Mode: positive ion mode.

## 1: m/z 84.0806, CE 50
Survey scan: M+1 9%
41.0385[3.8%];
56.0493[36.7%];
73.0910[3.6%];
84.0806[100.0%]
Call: Ion C5H10N+, likely [M+H]+ of C5H9N; structure open. Confidence 0.83. RT = 0.6 min.
Fragment ions: 84.0806 precursor | 56.0493 C3H6N+ | 41.0385 C3H5+
Candidates for C5H9N [M+H]+, with the chance of each: 2-Methylbutyronitrile, CCC(C)C#N: 0.32 | other: 0.68

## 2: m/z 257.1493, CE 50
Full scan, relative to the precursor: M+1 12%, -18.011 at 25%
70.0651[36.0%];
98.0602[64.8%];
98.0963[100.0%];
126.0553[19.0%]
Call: Ion C12H21N2O4+, likely [M+H]+ of C12H20N2O4; structure open. Confidence 0.89. RT = 0.6 min.
Fragment ions: 126.0553 C6H8NO2+ | 98.0963 C6H12N+ | 98.0602 C5H8NO+ | 70.0651 C4H8N+

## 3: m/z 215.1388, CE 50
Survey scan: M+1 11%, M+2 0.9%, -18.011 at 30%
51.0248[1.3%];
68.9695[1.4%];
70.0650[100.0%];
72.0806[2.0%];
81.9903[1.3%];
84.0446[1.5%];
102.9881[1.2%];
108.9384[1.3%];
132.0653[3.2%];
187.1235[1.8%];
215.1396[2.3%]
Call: [M+H]+ of C10H18N2O3; probably H-Pro-Val-OH, CC(C)C(NC(=O)C1CCCN1)C(=O)O or a near isomer. Confidence 0.77. RT = 0.6 min.
Fragment ions: 215.1396 precursor | 70.0650 C4H8N+
Candidates for C10H18N2O3 [M+H]+, with the chance of each: H-Pro-Val-OH, CC(C)C(NC(=O)C1CCCN1)C(=O)O: 0.77 | other: 0.23

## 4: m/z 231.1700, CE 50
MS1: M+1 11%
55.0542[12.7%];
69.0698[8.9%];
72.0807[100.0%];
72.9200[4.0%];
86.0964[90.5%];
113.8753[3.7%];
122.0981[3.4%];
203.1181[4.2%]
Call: [M+H]+ of C11H22N2O3; a weak lead is ValylIsoleucine, CCC(C)C(NC(=O)C(N)C(C)C)C(=O)O or something close to it. Confidence 0.55. RT = 0.6 min.
Fragment ions: 86.0964 C5H12N+ | 72.0807 C4H10N+ | 69.0698 C5H9+ | 55.0542 C4H7+

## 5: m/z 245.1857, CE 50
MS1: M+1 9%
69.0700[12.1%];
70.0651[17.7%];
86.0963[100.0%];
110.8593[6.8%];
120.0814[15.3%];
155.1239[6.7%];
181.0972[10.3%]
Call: [M+H]+ of C12H24N2O3; a weak lead is H-Leu-Ile-OH, CCC(C)C(NC(=O)C(N)CC(C)C)C(=O)O or something close to it. Class: Carboxylic acids and derivatives. Confidence 0.57. RT = 0.6 min.
Fragment ions: 120.0814 C8H10N+ | 86.0963 C5H12N+ | 70.0651 C4H8N+ | 69.0700 C5H9+

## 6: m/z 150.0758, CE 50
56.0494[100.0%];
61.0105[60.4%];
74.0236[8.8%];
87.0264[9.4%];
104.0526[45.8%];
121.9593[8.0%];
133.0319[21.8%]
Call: Ion C5H12NO4+, likely [M+H]+ of C5H11NO4; structure open. Much of the strong signal is not assigned to this ion. The spectrum may be mixed. RT = 0.6 min

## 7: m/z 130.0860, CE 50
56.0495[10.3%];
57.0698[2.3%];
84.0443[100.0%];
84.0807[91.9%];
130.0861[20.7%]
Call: [M+H]+ of C6H11NO2; best candidate, uncertain: Pipecolic acid, O=C(O)C1CCCCN1. Confidence 0.70. The spectrum may be mixed. RT = 0.6 min.
Fragment ions: 130.0861 precursor | 84.0807 C5H10N+ | 84.0443 C4H6NO+ | 56.0495 C3H6N+
Candidates for C6H11NO2 [M+H]+, with the chance of each: Pipecolic acid, O=C(O)C1CCCCN1: 0.70 | other: 0.30

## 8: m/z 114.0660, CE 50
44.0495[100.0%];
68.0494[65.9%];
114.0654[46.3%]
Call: Ion C4H8N3O+, likely [M+H]+ of C4H7N3O; structure open. Confidence 0.88. The spectrum may be mixed. RT = 0.6 min.
Fragment ions: 114.0654 precursor | 44.0495 C2H6N+
Candidates for C4H7N3O [M+H]+, with the chance of each: Creatinine, CN1CC(=O)NC1=N: 0.40 | other: 0.60

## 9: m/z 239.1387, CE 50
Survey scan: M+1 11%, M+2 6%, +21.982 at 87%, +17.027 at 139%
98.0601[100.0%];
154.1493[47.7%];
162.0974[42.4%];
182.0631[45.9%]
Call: Tentative composition C12H19N2O3+. Much of the strong signal is not assigned to this ion. RT = 0.6 min

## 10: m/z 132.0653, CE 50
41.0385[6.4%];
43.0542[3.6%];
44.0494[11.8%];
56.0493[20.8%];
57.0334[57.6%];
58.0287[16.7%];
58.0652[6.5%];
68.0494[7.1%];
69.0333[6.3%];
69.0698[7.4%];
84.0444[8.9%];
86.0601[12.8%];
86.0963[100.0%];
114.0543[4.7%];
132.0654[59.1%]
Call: The ion is C5H10NO3+. Confidence 0.99. The spectrum may be mixed. RT = 0.6 min.
Fragment ions: 132.0654 precursor | 114.0543 C5H8NO2+ | 86.0601 C4H8NO+ | 84.0444 C4H6NO+ | 69.0333 C4H5O+ | 68.0494 C4H6N+ | 58.0652 C3H8N+ | 58.0287 C2H4NO+ | 57.0334 C3H5O+ | 56.0493 C3H6N+ | 44.0494 C2H6N+ | 41.0385 C3H5+

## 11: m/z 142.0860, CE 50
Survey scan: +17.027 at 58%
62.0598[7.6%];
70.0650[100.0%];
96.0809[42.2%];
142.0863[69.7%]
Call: Ion C7H12NO2+, likely [M+H]+ of C7H11NO2; structure open. Confidence 0.80. RT = 0.6 min.
Fragment ions: 142.0863 precursor | 96.0809 C6H10N+ | 70.0650 C4H8N+ | 62.0598 C2H8NO+

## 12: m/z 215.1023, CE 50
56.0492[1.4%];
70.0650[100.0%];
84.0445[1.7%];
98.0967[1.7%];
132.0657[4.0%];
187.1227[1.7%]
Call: Ion C9H15N2O4+, likely [M+H]+ of C9H14N2O4; structure open. Class: Carboxylic acids and derivatives. Confidence 0.88. The spectrum may be mixed. RT = 0.6 min.
Fragment ions: 70.0650 C4H8N+

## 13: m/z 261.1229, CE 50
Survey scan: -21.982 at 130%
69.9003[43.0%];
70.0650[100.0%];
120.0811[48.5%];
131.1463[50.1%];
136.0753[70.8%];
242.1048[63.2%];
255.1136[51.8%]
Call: [M+H]+ of C14H16N2O3; a weak lead is cyclo(tyrosyl-prolyl), O=C1NC(Cc2ccc(O)cc2)C(=O)N2CCCC12 or something close to it. Confidence 0.52. RT = 0.6 min.
Fragment ions: 242.1048 C14H14N2O2+• | 136.0753 C8H10NO+ | 120.0811 C8H10N+ | 70.0650 C4H8N+
Candidates for C14H16N2O3 [M+H]+, with the chance of each: cyclo(tyrosyl-prolyl), O=C1NC(Cc2ccc(O)cc2)C(=O)N2CCCC12: 0.52 | other: 0.48

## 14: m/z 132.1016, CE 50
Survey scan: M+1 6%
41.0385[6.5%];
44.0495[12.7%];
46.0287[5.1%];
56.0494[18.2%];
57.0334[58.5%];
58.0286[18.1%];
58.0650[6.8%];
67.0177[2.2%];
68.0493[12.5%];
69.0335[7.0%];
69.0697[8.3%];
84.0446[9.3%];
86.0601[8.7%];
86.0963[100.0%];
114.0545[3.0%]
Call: [M+H]+ of C6H13NO2; probably Leucine, CC(C)CC(N)C(=O)O or a near isomer. Confidence 0.82. RT = 0.6 min.
Fragment ions: 86.0963 C5H12N+ | 86.0601 C4H8NO+ | 84.0446 C4H6NO+ | 69.0697 C5H9+ | 69.0335 C4H5O+ | 68.0493 C4H6N+ | 58.0650 C3H8N+ | 58.0286 C2H4NO+ | 57.0334 C3H5O+ | 56.0494 C3H6N+ | 46.0287 CH4NO+ | 44.0495 C2H6N+ | 41.0385 C3H5+
Candidates for C6H13NO2 [M+H]+, with the chance of each: Leucine, CC(C)CC(N)C(=O)O: 0.82 | other: 0.18

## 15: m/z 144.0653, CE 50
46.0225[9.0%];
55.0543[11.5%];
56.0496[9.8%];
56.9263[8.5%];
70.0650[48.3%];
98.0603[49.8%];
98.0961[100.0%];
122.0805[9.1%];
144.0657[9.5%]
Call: Ion C6H10NO3+, likely [M+H]+ of C6H9NO3; structure open. Confidence 0.75. The spectrum may be mixed. RT = 0.6 min.
Fragment ions: 144.0657 precursor | 98.0603 C5H8NO+ | 70.0650 C4H8N+ | 56.0496 C3H6N+ | 55.0543 C4H7+

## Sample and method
Organism: Escherichia coli
Instrument: Thermo Orbitrap Exploris 240
This injection: material: culture supernatant; time: 2 h; strain: clinical isolate; treatment: untreated growth control; sample source: E coli bacteria medium supernatant; timepoint: 2h
Title: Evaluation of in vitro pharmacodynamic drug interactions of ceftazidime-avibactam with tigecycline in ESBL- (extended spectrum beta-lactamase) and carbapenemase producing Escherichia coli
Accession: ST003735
